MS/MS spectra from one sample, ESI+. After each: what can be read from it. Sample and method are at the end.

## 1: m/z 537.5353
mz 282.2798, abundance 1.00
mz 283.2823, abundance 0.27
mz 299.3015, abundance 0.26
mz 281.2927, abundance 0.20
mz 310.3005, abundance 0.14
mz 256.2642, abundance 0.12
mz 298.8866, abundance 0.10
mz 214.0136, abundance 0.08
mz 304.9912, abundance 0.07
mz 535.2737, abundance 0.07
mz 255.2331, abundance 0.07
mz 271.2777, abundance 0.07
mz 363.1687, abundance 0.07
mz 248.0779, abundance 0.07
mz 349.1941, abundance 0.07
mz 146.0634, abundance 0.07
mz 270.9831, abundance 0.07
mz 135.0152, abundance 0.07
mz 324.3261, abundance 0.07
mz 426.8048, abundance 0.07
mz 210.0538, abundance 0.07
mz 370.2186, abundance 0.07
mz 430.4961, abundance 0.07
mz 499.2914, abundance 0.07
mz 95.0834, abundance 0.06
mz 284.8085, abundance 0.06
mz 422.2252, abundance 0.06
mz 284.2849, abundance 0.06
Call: Best ion formula, uncertain: C34H69N2O2+. Retention time: 627 s.
Chance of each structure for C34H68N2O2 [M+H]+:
N-[2-(hexadecanoylamino)ethyl]hexadecanamide, CCCCCCCCCCCCCCCC(=O)NCCNC(=O)CCCCCCCCCCCCCCC: 0.20
2-hexyl-N-[2-(2-hexyldecanoylamino)ethyl]decanamide, CCCCCCCCC(CCCCCC)C(=O)NCCNC(=O)C(CCCCCC)CCCCCCCC: 0.03
other: 0.77
Fragment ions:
255.2331: C16H31O2+
256.2642: C16H34NO+
281.2927: C18H37N2+
282.2798: C18H36NO+
324.3261: C21H42NO+

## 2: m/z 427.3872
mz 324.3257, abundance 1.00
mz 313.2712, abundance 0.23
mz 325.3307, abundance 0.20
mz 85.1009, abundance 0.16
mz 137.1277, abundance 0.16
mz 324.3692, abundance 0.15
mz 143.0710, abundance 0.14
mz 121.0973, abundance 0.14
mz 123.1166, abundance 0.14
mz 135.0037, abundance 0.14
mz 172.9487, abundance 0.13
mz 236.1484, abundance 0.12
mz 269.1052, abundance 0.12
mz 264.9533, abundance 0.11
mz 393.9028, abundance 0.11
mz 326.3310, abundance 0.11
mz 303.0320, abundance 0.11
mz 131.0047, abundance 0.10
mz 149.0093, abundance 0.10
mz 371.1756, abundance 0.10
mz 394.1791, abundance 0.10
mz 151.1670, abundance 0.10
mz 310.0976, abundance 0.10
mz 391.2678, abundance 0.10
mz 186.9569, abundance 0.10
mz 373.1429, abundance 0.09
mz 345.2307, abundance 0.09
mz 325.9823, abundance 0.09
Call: Best ion formula, uncertain: C25H51N2O3+. Retention time: 445 s.
Chance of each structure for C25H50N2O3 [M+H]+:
carboxymethyl-dimethyl-[3-(octadecanoylamino)propyl]azanium, CCCCCCCCCCCCCCCCCC(=O)NCCC[N+](C)(C)CC(=O)[O-]: 0.38
CC(C)CCCCCCCCCCCCCCC(=O)NCCC[N+](C)(C)CC(=O)[O-]: 0.05
other: 0.57
Fragment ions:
85.1009: C6H13+
121.0973: C4H13N2O2+
123.1166: C9H15+
143.0710: C7H11O3+
313.2712: C19H37O3+
324.3257: C21H42NO+

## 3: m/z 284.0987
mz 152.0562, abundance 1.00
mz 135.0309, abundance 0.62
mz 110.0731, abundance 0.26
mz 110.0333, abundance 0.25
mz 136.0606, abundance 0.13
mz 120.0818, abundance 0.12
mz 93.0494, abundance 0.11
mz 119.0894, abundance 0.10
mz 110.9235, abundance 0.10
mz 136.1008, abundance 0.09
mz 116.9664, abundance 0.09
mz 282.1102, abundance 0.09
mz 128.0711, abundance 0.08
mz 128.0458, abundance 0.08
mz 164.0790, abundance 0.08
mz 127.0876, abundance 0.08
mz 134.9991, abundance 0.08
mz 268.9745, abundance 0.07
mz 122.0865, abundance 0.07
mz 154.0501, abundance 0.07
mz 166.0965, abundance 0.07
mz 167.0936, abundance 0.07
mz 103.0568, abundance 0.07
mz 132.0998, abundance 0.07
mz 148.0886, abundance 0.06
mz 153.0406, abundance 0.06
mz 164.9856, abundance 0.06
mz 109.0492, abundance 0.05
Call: Likely formula C10H13N5O5 ([M+H]+, ion C10H14N5O5+). Retention time: 36 s.
Chance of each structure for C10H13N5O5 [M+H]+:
CC1(O)C(O)C(O)OC1n1cnc2c(=O)[nH]c(N)nc21: 0.14
Guanosine, Nc1nc2c(ncn2C2OC(CO)C(O)C2O)c(=O)[nH]1: 0.11
Crotonoside, Nc1nc(O)nc2c1ncn2C1OC(CO)C(O)C1O: 0.03
other: 0.72
Fragment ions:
109.0492: C3H9O4+
120.0818: C8H10N+
127.0876: C6H11N2O+
128.0458: C4H6N3O2+
128.0711: C6H10NO2+
135.0309: C5H3N4O+
152.0562: C5H6N5O+
153.0406: C5H5N4O2+
154.0501: C7H8NO3+
166.0965: C8H12N3O+
167.0936: C7H11N4O+

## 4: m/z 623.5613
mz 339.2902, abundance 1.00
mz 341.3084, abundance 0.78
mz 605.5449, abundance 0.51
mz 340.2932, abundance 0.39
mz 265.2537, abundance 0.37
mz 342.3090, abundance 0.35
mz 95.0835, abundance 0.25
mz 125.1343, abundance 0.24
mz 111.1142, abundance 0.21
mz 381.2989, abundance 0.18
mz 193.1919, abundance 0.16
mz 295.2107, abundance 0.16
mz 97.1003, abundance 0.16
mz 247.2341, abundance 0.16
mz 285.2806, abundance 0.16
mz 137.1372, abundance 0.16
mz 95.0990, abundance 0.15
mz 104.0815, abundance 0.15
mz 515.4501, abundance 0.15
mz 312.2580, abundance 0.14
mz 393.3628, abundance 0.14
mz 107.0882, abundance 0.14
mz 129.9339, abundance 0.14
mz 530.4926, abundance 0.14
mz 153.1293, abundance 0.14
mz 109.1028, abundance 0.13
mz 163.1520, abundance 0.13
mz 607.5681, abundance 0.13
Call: Likely formula C39H74O5 ([M+H]+, ion C39H75O5+). Some main peaks are unassigned, so the spectrum may be mixed. Retention time: 552 s.

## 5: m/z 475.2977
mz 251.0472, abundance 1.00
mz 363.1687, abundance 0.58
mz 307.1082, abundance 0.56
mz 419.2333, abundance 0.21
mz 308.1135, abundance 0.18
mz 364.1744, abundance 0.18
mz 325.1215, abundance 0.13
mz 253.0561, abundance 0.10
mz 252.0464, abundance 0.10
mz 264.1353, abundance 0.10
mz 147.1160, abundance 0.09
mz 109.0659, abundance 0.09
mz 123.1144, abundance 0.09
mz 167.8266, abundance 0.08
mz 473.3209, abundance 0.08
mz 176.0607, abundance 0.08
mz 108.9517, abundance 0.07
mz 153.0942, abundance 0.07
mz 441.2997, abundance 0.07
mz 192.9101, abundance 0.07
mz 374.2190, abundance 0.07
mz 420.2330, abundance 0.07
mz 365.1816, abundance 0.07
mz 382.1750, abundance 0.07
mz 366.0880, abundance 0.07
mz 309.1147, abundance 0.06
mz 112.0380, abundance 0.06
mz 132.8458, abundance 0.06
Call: Best ion formula, uncertain: C28H44O4P+. Likely class: Organic phosphoric acids and derivatives. Retention time: 498 s.
Chance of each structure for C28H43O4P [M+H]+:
bis(4-tert-butylphenyl) 2-ethylhexyl phosphate, CCCCC(CC)COP(=O)(Oc1ccc(C(C)(C)C)cc1)Oc1ccc(C(C)(C)C)cc1: 0.19
CC(C)(C)CC(C)(C)c1ccc(OP(=O)(O)Oc2ccc(C(C)(C)CC(C)(C)C)cc2)cc1: 0.18
bis(2,4-ditert-butylphenyl) hydrogen phosphate, CC(C)(C)c1ccc(OP(=O)(O)Oc2ccc(C(C)(C)C)cc2C(C)(C)C)c(C(C)(C)C)c1: 0.07
other: 0.56
Fragment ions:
109.0659: C7H9O+
147.1160: C11H15+
307.1082: C16H20O4P+
363.1687: C20H28O4P+
419.2333: C24H36O4P+

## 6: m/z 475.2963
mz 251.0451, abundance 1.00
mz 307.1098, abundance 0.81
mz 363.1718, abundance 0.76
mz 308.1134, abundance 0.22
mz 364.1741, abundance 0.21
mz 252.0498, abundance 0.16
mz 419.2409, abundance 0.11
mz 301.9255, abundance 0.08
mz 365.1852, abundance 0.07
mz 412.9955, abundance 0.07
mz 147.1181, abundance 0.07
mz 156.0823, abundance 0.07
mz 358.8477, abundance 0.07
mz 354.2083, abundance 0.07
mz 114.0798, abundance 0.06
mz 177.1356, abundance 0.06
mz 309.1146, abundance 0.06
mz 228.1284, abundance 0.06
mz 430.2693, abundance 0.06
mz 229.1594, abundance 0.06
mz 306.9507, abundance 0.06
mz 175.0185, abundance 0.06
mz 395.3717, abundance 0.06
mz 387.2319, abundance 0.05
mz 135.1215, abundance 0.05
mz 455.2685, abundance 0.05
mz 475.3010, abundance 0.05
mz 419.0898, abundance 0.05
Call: Tentatively bis(2,4-ditert-butylphenyl) hydrogen phosphate, CC(C)(C)c1ccc(OP(=O)(O)Oc2ccc(C(C)(C)C)cc2C(C)(C)C)c(C(C)(C)C)c1 (C28H43O4P, [M+H]+). Likely class: Organic phosphoric acids and derivatives. Retention time: 499 s.
Chance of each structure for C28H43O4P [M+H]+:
bis(2,4-ditert-butylphenyl) hydrogen phosphate, CC(C)(C)c1ccc(OP(=O)(O)Oc2ccc(C(C)(C)C)cc2C(C)(C)C)c(C(C)(C)C)c1: 0.66
other: 0.34
Fragment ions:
147.1181: C11H15+
229.1594: C16H21O+
251.0451: C12H12O4P+
307.1098: C16H20O4P+
363.1718: C20H28O4P+
365.1852: C20H30O4P+
475.3010: precursor

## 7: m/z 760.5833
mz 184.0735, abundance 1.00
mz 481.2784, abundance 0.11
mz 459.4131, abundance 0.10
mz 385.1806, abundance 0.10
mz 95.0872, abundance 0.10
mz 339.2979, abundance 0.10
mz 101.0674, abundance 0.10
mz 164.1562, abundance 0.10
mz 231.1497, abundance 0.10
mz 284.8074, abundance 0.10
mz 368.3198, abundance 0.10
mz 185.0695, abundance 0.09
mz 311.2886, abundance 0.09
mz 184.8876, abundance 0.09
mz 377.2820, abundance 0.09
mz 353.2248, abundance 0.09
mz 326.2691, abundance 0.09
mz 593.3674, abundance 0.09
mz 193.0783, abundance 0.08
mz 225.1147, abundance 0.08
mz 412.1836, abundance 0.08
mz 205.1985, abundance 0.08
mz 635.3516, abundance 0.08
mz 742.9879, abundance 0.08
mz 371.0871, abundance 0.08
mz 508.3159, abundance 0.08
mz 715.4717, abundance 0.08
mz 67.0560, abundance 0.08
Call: Probably PC 34:1, C42H82NO8P, as [M+H]+. Retention time: 597 s.
Fragment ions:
184.0735: C5H15NO4P+
326.2691: C19H36NO3+

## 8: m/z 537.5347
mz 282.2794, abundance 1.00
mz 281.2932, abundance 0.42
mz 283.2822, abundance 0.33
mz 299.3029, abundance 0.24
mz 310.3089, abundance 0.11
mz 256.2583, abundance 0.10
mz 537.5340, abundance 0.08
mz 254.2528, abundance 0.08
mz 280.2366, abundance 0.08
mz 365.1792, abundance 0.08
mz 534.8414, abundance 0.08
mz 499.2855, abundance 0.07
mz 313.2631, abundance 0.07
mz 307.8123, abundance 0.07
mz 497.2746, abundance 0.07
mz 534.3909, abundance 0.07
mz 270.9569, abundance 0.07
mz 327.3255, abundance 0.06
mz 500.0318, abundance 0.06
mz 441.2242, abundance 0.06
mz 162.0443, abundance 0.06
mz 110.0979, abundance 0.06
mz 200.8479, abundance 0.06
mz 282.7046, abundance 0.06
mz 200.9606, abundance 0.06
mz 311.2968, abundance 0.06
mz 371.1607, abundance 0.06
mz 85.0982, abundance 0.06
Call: Best ion formula, uncertain: C34H69N2O2+. Retention time: 628 s.
Chance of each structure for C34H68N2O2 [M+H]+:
N-[2-(hexadecanoylamino)ethyl]hexadecanamide, CCCCCCCCCCCCCCCC(=O)NCCNC(=O)CCCCCCCCCCCCCCC: 0.20
2-hexyl-N-[2-(2-hexyldecanoylamino)ethyl]decanamide, CCCCCCCCC(CCCCCC)C(=O)NCCNC(=O)C(CCCCCC)CCCCCCCC: 0.03
other: 0.77
Fragment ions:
110.0979: C7H12N+
281.2932: C18H37N2+
282.2794: C18H36NO+
299.3029: C18H39N2O+
310.3089: C20H40NO+
311.2968: C20H39O2+
327.3255: C21H43O2+
537.5340: precursor

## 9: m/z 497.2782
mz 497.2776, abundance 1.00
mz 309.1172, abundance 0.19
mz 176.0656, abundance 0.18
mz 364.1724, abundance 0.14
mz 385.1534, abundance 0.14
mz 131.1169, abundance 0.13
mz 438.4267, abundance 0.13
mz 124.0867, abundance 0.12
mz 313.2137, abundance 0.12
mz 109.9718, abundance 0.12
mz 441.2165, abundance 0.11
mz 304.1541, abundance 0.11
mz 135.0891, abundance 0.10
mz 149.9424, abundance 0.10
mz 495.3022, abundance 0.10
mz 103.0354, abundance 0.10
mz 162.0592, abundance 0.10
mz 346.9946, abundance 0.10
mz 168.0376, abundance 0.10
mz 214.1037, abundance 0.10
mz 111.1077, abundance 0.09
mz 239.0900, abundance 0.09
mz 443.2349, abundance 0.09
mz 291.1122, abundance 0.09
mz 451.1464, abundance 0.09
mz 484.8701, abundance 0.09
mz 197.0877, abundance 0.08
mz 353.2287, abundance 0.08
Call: Best ion formula, uncertain: C28H43NaO4P+. This ion alone may not settle the call. Retention time: 502 s.

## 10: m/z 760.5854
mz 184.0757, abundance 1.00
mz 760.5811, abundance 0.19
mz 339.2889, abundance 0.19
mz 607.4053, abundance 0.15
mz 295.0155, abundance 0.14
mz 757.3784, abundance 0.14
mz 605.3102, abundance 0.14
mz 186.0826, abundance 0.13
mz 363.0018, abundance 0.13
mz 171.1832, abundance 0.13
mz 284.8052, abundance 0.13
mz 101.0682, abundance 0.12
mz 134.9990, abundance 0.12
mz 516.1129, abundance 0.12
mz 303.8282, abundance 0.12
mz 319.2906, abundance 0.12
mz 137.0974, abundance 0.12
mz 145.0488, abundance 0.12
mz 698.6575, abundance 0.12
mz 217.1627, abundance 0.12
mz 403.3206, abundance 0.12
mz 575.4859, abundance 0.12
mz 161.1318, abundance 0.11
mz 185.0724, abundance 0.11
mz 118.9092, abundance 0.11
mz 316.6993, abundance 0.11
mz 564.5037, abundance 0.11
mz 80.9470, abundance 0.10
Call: Probably PC 34:1, C42H82NO8P, as [M+H]+. Retention time: 560 s.

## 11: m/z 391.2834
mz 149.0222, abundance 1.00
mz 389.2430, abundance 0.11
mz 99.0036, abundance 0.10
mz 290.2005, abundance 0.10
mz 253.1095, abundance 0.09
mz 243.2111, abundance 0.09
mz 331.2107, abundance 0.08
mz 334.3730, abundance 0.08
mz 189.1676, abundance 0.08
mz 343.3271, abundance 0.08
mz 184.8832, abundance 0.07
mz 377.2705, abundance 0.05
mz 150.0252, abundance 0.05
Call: Best ion formula, uncertain: C24H39O4+. Likely class: Benzene and substituted derivatives. Retention time: 590 s.
Fragment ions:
149.0222: C8H5O3+
243.2111: C18H27+
377.2705: C23H37O4+

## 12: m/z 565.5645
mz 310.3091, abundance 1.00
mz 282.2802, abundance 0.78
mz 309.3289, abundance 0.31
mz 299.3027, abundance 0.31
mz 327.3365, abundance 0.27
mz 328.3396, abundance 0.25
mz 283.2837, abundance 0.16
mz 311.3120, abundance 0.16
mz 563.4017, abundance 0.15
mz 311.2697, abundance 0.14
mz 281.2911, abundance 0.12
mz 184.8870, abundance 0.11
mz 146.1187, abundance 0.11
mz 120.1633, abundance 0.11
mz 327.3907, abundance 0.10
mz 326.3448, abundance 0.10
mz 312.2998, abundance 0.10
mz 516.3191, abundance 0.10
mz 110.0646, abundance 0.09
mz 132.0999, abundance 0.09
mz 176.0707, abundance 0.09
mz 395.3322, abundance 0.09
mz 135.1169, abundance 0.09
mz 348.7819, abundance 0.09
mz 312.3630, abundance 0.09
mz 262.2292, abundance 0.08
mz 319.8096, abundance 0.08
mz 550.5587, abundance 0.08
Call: Best ion formula, uncertain: C36H73N2O2+. Retention time: 618 s.
Chance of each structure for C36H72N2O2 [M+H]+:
N-[2-(hexadecanoylamino)ethyl]octadecanamide, CCCCCCCCCCCCCCCCCC(=O)NCCNC(=O)CCCCCCCCCCCCCCC: 0.29
N-[4-(hexadecanoylamino)butyl]hexadecanamide, CCCCCCCCCCCCCCCC(=O)NCCCCNC(=O)CCCCCCCCCCCCCCC: 0.08
other: 0.63
Fragment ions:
135.1169: C10H15+
146.1187: C7H16NO2+
282.2802: C18H36NO+
299.3027: C18H39N2O+
309.3289: C20H41N2+
310.3091: C20H40NO+
311.2697: C18H35N2O2+
312.3630: C21H46N+
326.3448: C21H44NO+
327.3365: C20H43N2O+

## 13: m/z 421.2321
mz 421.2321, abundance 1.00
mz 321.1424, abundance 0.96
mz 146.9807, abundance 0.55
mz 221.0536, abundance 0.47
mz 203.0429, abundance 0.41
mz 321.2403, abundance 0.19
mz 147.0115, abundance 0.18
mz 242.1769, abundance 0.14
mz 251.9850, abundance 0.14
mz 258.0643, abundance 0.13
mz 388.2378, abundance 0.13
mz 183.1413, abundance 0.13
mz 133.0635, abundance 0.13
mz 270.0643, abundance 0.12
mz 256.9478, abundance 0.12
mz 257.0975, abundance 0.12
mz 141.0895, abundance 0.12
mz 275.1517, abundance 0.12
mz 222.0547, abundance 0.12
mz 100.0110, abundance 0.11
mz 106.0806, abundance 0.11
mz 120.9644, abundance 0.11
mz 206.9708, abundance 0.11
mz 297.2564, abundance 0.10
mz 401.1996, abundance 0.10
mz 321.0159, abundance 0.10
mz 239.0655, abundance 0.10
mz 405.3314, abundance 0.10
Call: Tentatively Tri(butoxyethyl)phosphate, CCCCOCCOP(=O)(OCCOCCCC)OCCOCCCC (C18H39O7P, [M+Na]+). Likely class: Organic phosphoric acids and derivatives. Retention time: 425 s.
Chance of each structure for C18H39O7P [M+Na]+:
Tri(butoxyethyl)phosphate, CCCCOCCOP(=O)(OCCOCCCC)OCCOCCCC: 0.68
other: 0.32
Fragment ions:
146.9807: C2H5NaO4P+
203.0429: C6H13NaO4P+
239.0655: C6H17NaO6P+
321.1424: C12H27NaO6P+
421.2321: precursor

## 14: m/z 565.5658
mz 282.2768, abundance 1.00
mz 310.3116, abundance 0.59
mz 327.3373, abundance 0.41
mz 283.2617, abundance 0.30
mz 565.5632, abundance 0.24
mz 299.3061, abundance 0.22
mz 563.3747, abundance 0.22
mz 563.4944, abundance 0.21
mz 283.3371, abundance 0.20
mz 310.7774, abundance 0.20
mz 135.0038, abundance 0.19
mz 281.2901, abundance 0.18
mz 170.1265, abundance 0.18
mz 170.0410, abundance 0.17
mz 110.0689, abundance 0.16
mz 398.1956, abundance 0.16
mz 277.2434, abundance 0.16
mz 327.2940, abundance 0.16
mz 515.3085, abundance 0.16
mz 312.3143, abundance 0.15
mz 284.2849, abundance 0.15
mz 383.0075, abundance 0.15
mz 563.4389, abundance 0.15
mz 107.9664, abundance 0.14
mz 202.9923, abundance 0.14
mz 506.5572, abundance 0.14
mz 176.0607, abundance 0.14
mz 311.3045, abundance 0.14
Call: Best ion formula, uncertain: C36H73N2O2+. The call may need more than this one scan. Retention time: 613 s.

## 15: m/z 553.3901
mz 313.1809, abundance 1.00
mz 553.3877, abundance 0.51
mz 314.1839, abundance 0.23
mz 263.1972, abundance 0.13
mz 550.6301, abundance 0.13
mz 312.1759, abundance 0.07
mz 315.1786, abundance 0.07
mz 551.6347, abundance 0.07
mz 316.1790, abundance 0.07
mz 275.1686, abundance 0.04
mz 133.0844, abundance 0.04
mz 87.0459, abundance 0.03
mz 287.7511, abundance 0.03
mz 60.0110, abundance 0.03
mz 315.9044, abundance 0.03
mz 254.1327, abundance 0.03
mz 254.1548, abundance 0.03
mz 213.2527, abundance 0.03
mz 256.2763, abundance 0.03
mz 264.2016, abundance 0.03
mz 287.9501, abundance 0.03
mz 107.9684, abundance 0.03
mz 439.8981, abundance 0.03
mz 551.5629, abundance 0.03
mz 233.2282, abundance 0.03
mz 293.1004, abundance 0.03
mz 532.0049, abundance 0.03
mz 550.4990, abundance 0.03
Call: Best ion formula, uncertain: C30H58NaO5S+. Retention time: 652 s.
Chance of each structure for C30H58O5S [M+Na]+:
Didodecyl 3,3'-sulphinylbispropionate, CCCCCCCCCCCCOC(=O)CC[S+]([O-])CCC(=O)OCCCCCCCCCCCC: 0.35
other: 0.65
Fragment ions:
263.1972: C15H28NaO2+
553.3877: precursor

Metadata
Organism: Veillonella atypica
Acquired on: maXis
Preparation in this study: Bacterial colonies grown on Todd Hewitt Agar, extracted and analysed by LC-MS on a maXis instrument.
Medium: Todd Hewitt Agar
Study: ref Bacteria Firmicutes Negativicutes Veillonellales Veillonellaceae Veillonella atypica RAQ012.mzXML
